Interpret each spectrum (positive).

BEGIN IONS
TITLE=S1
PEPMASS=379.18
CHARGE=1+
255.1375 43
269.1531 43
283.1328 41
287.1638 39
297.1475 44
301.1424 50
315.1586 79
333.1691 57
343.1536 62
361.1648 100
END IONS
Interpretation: Likely calcium adduct ion: CaC16H34NO4Cl+. Eluted at 6.5 min.

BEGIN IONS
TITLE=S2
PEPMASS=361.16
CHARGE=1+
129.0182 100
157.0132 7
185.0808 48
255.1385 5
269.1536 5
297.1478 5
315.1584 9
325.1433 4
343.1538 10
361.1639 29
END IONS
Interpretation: By mass alone: 157.0132 C6H5O5+, 129.0182 C5H5O4+. Formula: undetermined. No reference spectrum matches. Eluted at 6.5 min.

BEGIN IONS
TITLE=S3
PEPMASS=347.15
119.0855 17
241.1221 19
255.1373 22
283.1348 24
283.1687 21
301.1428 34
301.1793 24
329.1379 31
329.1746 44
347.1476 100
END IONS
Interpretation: By mass alone: 119.0855 C9H11+. Formula: undetermined. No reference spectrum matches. Eluted at 6.6 min.

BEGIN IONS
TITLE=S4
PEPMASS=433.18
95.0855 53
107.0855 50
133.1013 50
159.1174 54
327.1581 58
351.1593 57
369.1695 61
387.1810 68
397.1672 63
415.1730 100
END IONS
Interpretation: By mass alone: 159.1174 C12H15+, 133.1013 C10H13+, 107.0855 C8H11+, 95.0855 C7H11+. Formula: undetermined. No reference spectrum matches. Eluted at 6.6 min.

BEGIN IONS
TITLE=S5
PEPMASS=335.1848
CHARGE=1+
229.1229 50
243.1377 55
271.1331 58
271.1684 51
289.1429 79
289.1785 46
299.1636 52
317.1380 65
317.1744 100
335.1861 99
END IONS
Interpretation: Formula: undetermined. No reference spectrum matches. Eluted at 6.6 min.

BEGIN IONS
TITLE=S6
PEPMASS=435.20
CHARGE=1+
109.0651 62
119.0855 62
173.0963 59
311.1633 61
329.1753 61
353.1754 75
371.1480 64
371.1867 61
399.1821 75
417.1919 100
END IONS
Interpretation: By mass alone: 119.0855 C9H11+, 109.0651 C7H9O+. Formula: undetermined. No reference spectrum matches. Eluted at 6.6 min.

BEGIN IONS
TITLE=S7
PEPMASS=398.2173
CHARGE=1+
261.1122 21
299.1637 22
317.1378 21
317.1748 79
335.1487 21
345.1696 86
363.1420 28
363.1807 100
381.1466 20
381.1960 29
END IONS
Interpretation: Formula: undetermined. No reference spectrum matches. Eluted at 6.6 min.

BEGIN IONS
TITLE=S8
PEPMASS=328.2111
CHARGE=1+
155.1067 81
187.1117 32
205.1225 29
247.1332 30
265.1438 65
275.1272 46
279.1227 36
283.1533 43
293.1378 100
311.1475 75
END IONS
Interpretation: By mass alone: 155.1067 C9H15O2+. Formula: undetermined. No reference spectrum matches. Eluted at 6.6 min.

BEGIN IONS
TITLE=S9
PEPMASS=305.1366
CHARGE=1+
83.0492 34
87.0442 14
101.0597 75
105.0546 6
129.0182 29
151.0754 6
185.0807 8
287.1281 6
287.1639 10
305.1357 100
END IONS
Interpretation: By mass alone: 129.0182 C5H5O4+, 105.0546 C4H9O3+, 101.0597 C5H9O2+, 87.0442 C4H7O2+, 83.0492 C5H7O+. Formula: undetermined. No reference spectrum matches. Eluted at 6.6 min.

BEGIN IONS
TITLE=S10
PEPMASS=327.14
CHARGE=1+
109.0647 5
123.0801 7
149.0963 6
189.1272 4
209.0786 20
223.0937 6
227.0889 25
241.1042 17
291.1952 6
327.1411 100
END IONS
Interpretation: By mass alone: 149.0963 C10H13O+, 123.0801 C8H11O+, 109.0647 C7H9O+. Formula: undetermined. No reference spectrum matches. Eluted at 6.6 min.

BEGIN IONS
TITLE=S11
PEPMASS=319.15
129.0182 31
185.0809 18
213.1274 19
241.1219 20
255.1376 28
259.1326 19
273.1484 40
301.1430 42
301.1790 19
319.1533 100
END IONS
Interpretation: By mass alone: 129.0182 C5H5O4+. Formula: undetermined. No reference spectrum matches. Eluted at 6.7 min.

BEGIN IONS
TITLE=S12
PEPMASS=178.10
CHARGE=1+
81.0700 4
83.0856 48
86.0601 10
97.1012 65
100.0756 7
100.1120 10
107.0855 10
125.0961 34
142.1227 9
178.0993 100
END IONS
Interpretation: By mass alone: 142.1227 C8H16NO+, 125.0961 C8H13O+, 107.0855 C8H11+, 100.1120 C6H14N+, 100.0756 C5H10NO+, 97.1012 C7H13+, 86.0601 C4H8NO+, 83.0856 C6H11+. Formula: undetermined. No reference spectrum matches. Eluted at 6.7 min.

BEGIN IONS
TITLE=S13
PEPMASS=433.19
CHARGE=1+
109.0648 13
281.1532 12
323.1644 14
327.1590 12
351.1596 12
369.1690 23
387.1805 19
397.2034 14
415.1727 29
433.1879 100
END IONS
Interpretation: By mass alone: 109.0648 C7H9O+. Formula: undetermined. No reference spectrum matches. Eluted at 6.7 min.

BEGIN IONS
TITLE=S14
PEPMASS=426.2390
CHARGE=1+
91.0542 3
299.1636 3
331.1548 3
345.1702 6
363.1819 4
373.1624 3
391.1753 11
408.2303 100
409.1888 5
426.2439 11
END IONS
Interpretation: Formula: undetermined. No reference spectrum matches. Eluted at 6.7 min.

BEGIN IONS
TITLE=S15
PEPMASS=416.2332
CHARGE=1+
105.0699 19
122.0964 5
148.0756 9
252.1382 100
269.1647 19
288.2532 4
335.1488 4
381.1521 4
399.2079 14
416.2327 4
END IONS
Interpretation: By mass alone: 122.0964 C8H12N+, 105.0699 C8H9+. Formula: undetermined. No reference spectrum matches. Eluted at 6.7 min.

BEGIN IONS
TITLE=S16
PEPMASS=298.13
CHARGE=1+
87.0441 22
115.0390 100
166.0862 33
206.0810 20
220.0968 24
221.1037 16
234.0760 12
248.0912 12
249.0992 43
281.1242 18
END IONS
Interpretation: By mass alone: 115.0390 C5H7O3+, 87.0441 C4H7O2+. Formula: undetermined. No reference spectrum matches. Eluted at 6.7 min.

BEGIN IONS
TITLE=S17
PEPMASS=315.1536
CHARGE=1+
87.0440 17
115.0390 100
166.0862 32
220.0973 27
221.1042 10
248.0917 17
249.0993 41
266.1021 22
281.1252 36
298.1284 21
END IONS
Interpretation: By mass alone: 115.0390 C5H7O3+, 87.0440 C4H7O2+. Formula: undetermined. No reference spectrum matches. Eluted at 6.8 min.

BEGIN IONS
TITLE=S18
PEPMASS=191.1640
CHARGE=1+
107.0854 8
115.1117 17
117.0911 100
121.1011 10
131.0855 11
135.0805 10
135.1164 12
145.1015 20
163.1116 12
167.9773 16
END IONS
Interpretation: By mass alone: 117.0911 C6H13O2+, 115.1117 C7H15O+. Formula: undetermined. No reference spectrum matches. Eluted at 6.8 min.

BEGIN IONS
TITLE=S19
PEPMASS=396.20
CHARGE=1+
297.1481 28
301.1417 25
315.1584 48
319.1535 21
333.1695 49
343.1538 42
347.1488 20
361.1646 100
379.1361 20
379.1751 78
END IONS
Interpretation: Formula: undetermined. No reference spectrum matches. Eluted at 6.8 min.

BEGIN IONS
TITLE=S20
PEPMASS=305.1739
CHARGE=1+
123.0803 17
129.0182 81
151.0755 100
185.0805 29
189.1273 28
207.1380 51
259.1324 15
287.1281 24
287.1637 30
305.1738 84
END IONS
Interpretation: By mass alone: 151.0755 C9H11O2+, 129.0182 C5H5O4+, 123.0803 C8H11O+. Formula: undetermined. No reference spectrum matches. Eluted at 6.8 min.

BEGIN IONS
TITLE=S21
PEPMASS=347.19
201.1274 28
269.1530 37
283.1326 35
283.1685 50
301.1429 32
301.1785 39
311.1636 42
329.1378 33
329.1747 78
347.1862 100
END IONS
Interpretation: Likely calcium adduct ion: CaC16H34NO2Cl+. Eluted at 6.8 min.

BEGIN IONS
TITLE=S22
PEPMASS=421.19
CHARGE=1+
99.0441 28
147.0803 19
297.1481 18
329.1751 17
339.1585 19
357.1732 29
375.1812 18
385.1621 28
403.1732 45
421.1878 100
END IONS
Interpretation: By mass alone: 99.0441 C5H7O2+. Formula: undetermined. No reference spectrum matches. Eluted at 6.8 min.

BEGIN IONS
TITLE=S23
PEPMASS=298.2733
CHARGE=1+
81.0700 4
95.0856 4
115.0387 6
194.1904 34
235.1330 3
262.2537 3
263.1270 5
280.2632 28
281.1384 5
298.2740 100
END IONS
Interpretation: By mass alone: 95.0856 C7H11+, 81.0700 C6H9+. Formula: undetermined. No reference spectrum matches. Eluted at 6.8 min.

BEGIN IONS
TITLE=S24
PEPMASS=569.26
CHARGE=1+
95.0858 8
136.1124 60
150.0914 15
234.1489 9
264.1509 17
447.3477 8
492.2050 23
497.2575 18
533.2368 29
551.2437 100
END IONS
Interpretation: By mass alone: 150.0914 C9H12NO+, 136.1124 C9H14N+, 95.0858 C7H11+. Formula: undetermined. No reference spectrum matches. Eluted at 6.9 min.

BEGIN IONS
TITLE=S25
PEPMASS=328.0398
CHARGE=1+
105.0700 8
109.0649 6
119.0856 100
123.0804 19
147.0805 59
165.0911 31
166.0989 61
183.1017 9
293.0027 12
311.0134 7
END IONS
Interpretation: By mass alone: 123.0804 C8H11O+, 119.0856 C9H11+, 109.0649 C7H9O+, 105.0700 C8H9+. Formula: undetermined. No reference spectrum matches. Eluted at 6.9 min.

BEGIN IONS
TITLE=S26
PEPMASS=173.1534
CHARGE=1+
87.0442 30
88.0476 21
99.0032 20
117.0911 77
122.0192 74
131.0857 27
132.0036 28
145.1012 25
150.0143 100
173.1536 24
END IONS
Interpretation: By mass alone: 117.0911 C6H13O2+, 87.0442 C4H7O2+. Formula: undetermined. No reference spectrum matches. Eluted at 6.9 min.

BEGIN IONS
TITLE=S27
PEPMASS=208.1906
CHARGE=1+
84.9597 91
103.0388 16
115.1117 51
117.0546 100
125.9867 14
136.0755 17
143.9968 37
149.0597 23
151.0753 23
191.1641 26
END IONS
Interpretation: Formula: undetermined. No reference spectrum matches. Eluted at 6.9 min.

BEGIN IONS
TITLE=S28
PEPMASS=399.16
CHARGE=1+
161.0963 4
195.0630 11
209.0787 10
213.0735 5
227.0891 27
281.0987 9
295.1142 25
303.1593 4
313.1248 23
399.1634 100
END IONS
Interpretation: Formula: undetermined. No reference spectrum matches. Eluted at 6.9 min.

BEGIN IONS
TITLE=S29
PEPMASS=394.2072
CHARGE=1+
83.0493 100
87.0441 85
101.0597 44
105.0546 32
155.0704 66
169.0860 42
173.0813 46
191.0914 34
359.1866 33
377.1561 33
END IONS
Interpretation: By mass alone: 155.0704 C8H11O3+, 105.0546 C4H9O3+, 101.0597 C5H9O2+, 87.0441 C4H7O2+, 83.0493 C5H7O+. Formula: undetermined. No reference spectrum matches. Eluted at 7.0 min.

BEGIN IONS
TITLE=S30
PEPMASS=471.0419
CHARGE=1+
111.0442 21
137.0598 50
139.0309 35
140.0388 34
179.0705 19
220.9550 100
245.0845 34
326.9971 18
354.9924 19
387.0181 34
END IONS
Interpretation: By mass alone: 111.0442 C6H7O2+. Formula: undetermined. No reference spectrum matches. Eluted at 7.0 min.

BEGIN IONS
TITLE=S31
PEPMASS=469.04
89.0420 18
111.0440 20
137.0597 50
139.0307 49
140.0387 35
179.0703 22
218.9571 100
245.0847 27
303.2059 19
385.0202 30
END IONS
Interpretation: By mass alone: 111.0440 C6H7O2+. Formula: undetermined. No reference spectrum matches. Eluted at 7.0 min.

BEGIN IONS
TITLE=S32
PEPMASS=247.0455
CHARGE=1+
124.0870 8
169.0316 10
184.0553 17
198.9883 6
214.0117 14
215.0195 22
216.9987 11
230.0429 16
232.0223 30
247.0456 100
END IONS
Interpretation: Formula: undetermined. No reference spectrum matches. Eluted at 7.0 min.

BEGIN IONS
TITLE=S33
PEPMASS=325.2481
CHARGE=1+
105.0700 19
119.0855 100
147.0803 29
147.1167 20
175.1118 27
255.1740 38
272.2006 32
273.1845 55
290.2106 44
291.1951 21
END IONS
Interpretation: By mass alone: 147.1167 C11H15+, 119.0855 C9H11+, 105.0700 C8H9+. Formula: undetermined. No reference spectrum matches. Eluted at 7.0 min.

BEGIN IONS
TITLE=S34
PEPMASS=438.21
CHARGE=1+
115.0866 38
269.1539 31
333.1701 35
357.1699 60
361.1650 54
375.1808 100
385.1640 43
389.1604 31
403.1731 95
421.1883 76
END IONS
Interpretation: By mass alone: 115.0866 C5H11N2O+. Formula: undetermined. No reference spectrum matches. Eluted at 7.1 min.

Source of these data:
Source given for the study: environmental samples
MS platform: Q Exactive
Preparation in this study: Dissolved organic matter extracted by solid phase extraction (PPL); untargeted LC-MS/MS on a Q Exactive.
Extract: solid phase extraction PPL
Setting: coral reef incubation experiment
Material: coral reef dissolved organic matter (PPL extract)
Dataset: Coral reef DOM - REACTOME Hawaii 2017
